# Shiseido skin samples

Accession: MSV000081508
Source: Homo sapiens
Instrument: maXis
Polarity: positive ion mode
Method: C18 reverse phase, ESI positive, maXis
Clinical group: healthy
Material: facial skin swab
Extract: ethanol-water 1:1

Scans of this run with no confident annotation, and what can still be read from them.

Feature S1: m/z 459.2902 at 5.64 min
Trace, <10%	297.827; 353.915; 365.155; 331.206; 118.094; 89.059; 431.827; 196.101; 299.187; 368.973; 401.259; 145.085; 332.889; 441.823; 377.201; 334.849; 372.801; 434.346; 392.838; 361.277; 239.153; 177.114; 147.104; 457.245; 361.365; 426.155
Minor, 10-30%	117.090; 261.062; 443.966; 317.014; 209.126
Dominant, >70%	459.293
Tentative composition C22H44NaO8+. This ion alone may not settle the call.

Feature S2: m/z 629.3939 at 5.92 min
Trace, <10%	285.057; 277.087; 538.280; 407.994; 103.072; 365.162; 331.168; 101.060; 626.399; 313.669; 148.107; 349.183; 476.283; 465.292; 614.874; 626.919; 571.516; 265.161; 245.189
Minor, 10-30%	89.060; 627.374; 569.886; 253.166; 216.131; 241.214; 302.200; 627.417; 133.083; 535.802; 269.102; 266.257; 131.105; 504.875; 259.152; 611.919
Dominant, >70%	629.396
Fragments with one fitting formula: 148.107 C5H14N3O2+, 89.060 C4H9O2+. Often a marker: 89.060 (polyethylene glycol unit); isomers are possible.

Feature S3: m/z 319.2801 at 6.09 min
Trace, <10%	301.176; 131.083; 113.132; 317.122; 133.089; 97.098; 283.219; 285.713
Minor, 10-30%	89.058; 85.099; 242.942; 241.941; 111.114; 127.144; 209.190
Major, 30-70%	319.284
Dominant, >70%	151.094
Fragments with one fitting formula: 113.132 C8H17+, 89.058 C4H9O2+. Often a marker: 89.058 (polyethylene glycol unit); isomers are possible.

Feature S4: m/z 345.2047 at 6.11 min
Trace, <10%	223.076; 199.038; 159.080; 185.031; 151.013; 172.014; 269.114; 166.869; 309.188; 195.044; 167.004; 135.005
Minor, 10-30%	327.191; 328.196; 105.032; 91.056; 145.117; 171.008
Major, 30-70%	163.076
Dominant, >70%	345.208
Precursor loses H2O to 327.191. Candidate ion formulas, none certain: C16H29N2O6+, score 0.12.

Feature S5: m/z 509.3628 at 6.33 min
Trace, <10%	377.210; 498.491; 353.194; 207.093; 258.161; 422.999; 227.288; 303.864; 506.295; 430.319; 500.078; 492.246; 229.199; 509.368 [precursor]; 383.181; 355.896; 134.090; 251.079 [C9H15O8+]; 368.963; 479.251; 244.920; 277.088; 464.844; 490.977; 507.785; 419.178; 361.866; 498.991; 390.653
Minor, 10-30%	228.205; 507.617; 488.961; 133.088
Major, 30-70%	429.319 [C24H45O6+ (C2H8O3 lost)]; 507.493
Dominant, >70%	227.200 [C14H27O2+]
Tentative composition C26H53O9+. A better scan would help confirm this. Confidence 0.70.
Possible structures for C26H52O9 [M+H]+ (probability): CCCCCCCCCCCC(=O)OCCOCCOCCOCCOCCOCCOCCO: 0.28; other: 0.72

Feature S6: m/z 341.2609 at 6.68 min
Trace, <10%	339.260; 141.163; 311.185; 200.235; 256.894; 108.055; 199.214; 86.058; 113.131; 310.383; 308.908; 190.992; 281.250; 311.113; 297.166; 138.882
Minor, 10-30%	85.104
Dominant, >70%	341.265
Fragments with one fitting formula: 141.163 C10H21+, 113.131 C8H17+.

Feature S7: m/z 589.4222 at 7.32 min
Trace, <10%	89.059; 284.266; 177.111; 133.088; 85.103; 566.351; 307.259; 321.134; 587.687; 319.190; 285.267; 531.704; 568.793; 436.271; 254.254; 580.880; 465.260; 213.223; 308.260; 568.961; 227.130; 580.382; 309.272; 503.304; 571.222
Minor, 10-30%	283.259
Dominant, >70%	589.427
Tentative composition C30H62NaO9+. This ion alone may not settle the call.

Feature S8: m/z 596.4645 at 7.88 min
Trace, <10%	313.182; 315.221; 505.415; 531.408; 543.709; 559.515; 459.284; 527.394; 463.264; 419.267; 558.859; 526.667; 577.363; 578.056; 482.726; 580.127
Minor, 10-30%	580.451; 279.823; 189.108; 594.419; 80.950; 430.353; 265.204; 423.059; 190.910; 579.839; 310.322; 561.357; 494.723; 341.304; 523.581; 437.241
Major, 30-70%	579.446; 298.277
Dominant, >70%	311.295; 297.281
Candidate ion formulas, none certain: C38H62NO4+, score 0.14.

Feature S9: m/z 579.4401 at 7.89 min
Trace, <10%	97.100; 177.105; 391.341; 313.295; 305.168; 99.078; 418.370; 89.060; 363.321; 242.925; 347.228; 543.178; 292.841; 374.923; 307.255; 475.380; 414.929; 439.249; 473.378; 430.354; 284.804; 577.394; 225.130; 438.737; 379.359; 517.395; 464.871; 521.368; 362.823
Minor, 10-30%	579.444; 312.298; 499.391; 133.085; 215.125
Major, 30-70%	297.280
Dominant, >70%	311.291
Fragments with one fitting formula: 97.100 C7H13+, 89.060 C4H9O2+.

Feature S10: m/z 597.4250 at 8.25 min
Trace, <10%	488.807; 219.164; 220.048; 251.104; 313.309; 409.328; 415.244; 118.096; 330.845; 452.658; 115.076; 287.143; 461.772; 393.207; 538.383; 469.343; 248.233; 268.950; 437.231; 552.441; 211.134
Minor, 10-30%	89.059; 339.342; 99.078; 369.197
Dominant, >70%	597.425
Fragments with one fitting formula: 118.096 C4H12N3O+, 89.059 C4H9O2+. Often a marker: 89.059 (polyethylene glycol unit); isomers are possible.

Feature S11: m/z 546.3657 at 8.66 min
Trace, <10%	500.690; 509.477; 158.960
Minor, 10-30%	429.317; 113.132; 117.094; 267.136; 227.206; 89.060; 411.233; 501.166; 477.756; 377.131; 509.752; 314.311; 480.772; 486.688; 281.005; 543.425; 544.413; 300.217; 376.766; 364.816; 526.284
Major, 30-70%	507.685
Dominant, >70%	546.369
Fragments with one fitting formula: 113.132 C8H17+, 89.060 C4H9O2+. Often a marker: 89.060 (polyethylene glycol unit); isomers are possible.

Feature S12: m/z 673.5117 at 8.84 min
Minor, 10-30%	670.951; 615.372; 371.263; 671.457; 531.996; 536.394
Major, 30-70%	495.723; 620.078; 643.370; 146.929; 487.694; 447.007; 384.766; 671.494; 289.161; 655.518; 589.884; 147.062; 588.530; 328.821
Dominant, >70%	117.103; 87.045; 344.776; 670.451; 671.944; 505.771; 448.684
Fragments with one fitting formula: 117.103 C5H13N2O+, 87.045 C4H7O2+.
